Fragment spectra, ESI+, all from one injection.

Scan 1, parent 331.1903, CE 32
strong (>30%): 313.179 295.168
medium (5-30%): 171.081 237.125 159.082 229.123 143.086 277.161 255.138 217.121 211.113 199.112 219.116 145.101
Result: Neutral losses: H2O to 313.179. Eluted at 11.1 min.

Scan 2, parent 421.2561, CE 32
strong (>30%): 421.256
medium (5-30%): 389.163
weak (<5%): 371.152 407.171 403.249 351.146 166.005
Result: The ion is C22H38NaO6+. A better scan would help confirm this. Eluted at 11.2 min.

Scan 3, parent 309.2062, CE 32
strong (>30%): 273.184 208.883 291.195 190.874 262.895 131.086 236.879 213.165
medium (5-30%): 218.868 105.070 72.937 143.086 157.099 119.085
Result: Small ions: 131.086 C10H11+, 119.085 C9H11+, 105.070 C8H9+. Eluted at 11.2 min.

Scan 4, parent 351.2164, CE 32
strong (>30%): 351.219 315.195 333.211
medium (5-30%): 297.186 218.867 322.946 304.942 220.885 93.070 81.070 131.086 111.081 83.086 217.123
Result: Ion C20H31O5+, likely [M+H]+ of C20H30O5; structure open. Eluted at 11.2 min.
Candidates for C20H30O5 [M+H]+, with the chance of each: 19-hydroxy-PGB2, CC(O)CCCC(O)C=CC1=C(CC=CCCCC(=O)O)C(=O)CC1, p=12%; other, p=88%
Fragment ions: m/z 351.219 C20H31O5+ (precursor); m/z 315.195 C20H27O3+ loss of 2 H2O; m/z 297.186 C20H25O2+ loss of 3 H2O; m/z 217.123 C14H17O2+ loss of C6H14O3; m/z 131.086 C10H11+; m/z 111.081 C7H11O+; m/z 93.070 C7H9+; m/z 83.086 C6H11+; m/z 81.070 C6H9+

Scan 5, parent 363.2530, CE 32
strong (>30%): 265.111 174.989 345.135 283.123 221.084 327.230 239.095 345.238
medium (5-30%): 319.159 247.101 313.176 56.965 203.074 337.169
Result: The ion is C22H35O4+. A better scan would help confirm this. Some main peaks are unassigned, so the spectrum may be mixed. Eluted at 11.2 min.

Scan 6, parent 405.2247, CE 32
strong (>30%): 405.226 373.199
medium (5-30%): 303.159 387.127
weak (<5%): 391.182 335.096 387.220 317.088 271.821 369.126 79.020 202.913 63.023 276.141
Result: Ion C21H34NaO6+, likely [M+Na]+ of C21H34O6; structure open. Eluted at 11.2 min.
Fragment ions: m/z 405.226 C21H34NaO6+ (precursor); m/z 373.199 C20H30NaO5+ loss of CH4O; m/z 303.159 C18H23O4+ loss of C3H11NaO2; m/z 63.023 C5H3+

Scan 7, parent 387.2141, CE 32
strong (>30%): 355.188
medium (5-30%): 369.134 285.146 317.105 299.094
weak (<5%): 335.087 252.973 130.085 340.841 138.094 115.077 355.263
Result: Best ion formula, uncertain: C21H32NaO5+. A better scan would help confirm this. Eluted at 11.2 min.
Fragment ions: m/z 355.188 C20H28NaO4+ loss of CH4O; m/z 285.146 C16H22NaO3+ loss of C5H10O2

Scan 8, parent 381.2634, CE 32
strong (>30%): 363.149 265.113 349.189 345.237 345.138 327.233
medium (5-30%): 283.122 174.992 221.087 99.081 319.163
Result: The ion is C22H37O5+. A better scan would help confirm this. Some main peaks are unassigned, so the spectrum may be mixed. Eluted at 11.2 min.

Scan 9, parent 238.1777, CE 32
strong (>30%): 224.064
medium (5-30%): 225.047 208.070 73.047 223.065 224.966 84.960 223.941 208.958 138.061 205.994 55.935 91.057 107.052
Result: Best ion formula, uncertain: C12H25NNaO2+. Another ion of the same compound would help confirm this. The spectrum may be mixed. Eluted at 11.2 min.

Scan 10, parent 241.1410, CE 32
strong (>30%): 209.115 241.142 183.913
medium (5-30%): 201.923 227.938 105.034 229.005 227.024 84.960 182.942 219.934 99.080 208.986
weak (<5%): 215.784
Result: Neutral losses: CH4O to 209.115. Small ions: 99.080 C6H11O+. Eluted at 11.2 min.

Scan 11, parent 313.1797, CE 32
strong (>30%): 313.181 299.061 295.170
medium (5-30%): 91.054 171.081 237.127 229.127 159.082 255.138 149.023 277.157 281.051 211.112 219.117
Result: Neutral losses: H2O to 295.170. Small ions: 91.054 C7H7+. Eluted at 11.2 min.

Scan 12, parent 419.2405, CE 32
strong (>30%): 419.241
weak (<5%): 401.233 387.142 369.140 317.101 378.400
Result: The ion is C22H36NaO6+. A better scan would help confirm this. Eluted at 11.2 min.

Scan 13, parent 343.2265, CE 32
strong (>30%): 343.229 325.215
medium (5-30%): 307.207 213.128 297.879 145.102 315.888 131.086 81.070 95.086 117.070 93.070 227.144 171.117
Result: Small ions: 171.117 C13H15+, 131.086 C10H11+, 117.070 C9H9+, 95.086 C7H11+, 93.070 C7H9+, 81.070 C6H9+. Eluted at 11.2 min.

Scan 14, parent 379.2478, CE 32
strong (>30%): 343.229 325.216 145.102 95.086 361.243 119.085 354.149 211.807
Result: The ion is C22H35O5+. Eluted at 11.2 min.
Fragment ions: m/z 325.216 C22H29O2+ loss of 3 H2O; m/z 145.102 C11H13+; m/z 119.085 C9H11+; m/z 95.086 C7H11+

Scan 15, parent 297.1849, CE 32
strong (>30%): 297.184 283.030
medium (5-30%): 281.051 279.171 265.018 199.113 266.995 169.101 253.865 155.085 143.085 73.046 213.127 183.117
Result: Best ion formula, uncertain: C20H25O2+. The spectrum may be mixed. Eluted at 11.2 min.

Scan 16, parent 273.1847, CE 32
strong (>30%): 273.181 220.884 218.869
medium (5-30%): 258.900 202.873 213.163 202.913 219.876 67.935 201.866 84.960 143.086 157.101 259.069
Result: Neutral losses: C2H4O2 to 213.163. Small ions: 157.101 C12H13+, 143.086 C11H11+. Eluted at 11.2 min.

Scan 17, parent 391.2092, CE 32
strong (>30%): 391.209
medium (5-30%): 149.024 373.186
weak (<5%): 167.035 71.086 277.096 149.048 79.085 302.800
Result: Ion C20H32NaO6+, likely [M+Na]+ of C20H32O6; structure open. A better scan would help confirm this. Eluted at 11.2 min.
Fragment ions: m/z 391.209 C20H32NaO6+ (precursor); m/z 149.024 C8H5O3+; m/z 71.086 C5H11+

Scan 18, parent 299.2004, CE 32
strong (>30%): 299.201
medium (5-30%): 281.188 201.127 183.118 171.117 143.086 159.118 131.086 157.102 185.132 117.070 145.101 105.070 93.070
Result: The ion is C20H27O2+. Eluted at 11.2 min.
Candidates for C20H30O4 [M+H-2H2O]+, with the chance of each: Prostaglandin J2, CCCCCC(O)C=CC1C(=O)C=CC1CC=CCCCC(=O)O, p=12%; other, p=88%
Fragment ions: m/z 299.201 C20H27O2+ (precursor); m/z 201.127 C14H17O+ loss of C6H10O; m/z 185.132 C14H17+ loss of C6H10O2; m/z 183.118 C14H15+ loss of C6H12O2; m/z 171.117 C13H15+ loss of C7H12O2; m/z 159.118 C12H15+ loss of C8H12O2; m/z 157.102 C12H13+ loss of C8H14O2; m/z 145.101 C11H13+ loss of C9H14O2; m/z 143.086 C11H11+ loss of C9H16O2; m/z 131.086 C10H11+ loss of C10H16O2; m/z 117.070 C9H9+ loss of C11H18O2; m/z 105.070 C8H9+ loss of C12H18O2; m/z 93.070 C7H9+

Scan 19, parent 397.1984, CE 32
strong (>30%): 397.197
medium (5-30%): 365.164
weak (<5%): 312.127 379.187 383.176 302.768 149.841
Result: The ion is C22H30NaO5+. A better scan would help confirm this. Eluted at 11.2 min.

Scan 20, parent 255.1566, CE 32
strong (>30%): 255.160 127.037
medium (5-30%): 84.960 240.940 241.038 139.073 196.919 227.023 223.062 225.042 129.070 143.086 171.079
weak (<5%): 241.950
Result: Unknown. Eluted at 11.2 min.

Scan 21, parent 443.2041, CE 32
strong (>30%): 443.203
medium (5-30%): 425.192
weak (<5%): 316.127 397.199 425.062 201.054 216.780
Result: Best ion formula, uncertain: C23H32NaO7+. Eluted at 11.2 min.

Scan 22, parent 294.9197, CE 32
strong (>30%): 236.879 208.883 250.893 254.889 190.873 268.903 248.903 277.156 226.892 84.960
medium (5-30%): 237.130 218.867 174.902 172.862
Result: Reads as inorganic or metal-containing ion. The spectrum may be mixed. Eluted at 11.2 min.

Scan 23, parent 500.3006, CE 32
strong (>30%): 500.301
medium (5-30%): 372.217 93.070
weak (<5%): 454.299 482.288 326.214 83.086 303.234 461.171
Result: Ion C29H42NO6+, likely [M+H]+ of C29H41NO6; structure open. Eluted at 11.2 min.

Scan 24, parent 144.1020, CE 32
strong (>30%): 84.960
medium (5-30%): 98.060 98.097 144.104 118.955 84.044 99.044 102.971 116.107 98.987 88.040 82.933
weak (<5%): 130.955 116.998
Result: The ion is C7H14NO2+. Eluted at 11.2 min.

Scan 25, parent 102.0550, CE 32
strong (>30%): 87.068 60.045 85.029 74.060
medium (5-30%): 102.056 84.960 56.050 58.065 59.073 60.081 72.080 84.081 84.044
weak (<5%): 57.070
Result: Ion C4H8NO2+, likely [M+H]+ of C4H7NO2; structure open. The spectrum may be mixed. Eluted at 11.2 min.

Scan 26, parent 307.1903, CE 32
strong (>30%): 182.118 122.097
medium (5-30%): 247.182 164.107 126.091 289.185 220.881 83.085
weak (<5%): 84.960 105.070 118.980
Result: The ion is C18H27O4+. A better scan would help confirm this. Some main peaks are unassigned, so the spectrum may be mixed. The spectrum may be mixed. Eluted at 11.2 min.

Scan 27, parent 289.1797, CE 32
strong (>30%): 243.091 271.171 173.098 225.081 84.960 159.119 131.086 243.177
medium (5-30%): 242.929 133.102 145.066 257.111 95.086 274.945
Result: The ion is C18H25O3+. Eluted at 11.2 min.

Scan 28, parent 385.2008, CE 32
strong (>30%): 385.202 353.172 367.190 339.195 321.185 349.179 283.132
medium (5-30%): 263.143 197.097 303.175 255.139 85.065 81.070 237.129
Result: The ion is C23H29O5+. Eluted at 11.2 min.
Fragment ions: m/z 385.202 C23H29O5+ (precursor); m/z 367.190 C23H27O4+ loss of H2O; m/z 349.179 C23H25O3+ loss of 2 H2O; m/z 339.195 C22H27O3+ loss of CH2O2; m/z 321.185 C22H25O2+ loss of CH2O2 + H2O; m/z 303.175 C22H23O+ loss of CH6O4; m/z 283.132 C18H19O3+ loss of C5H10O2; m/z 263.143 C19H19O+ loss of C4H10O4; m/z 255.139 C17H19O2+ loss of C6H10O3; m/z 85.065 C5H9O+; m/z 81.070 C6H9+

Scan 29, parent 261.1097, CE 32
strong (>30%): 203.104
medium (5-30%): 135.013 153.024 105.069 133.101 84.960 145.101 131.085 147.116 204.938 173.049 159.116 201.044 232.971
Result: Small ions: 145.101 C11H13+, 131.085 C10H11+. Eluted at 11.2 min.

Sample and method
Source: Homo sapiens
Instrument: Thermo Q Exactive HF-X Orbitrap
Sample metadata: material: seminal plasma; clinical group: normal semen quality; birth outcome: Not-live birth; chromatography: Reversed phase; Acquity UPLC HSS T3 C18 (100 x 2.1mm, 1.8um); seminal quality: NSQ
Study: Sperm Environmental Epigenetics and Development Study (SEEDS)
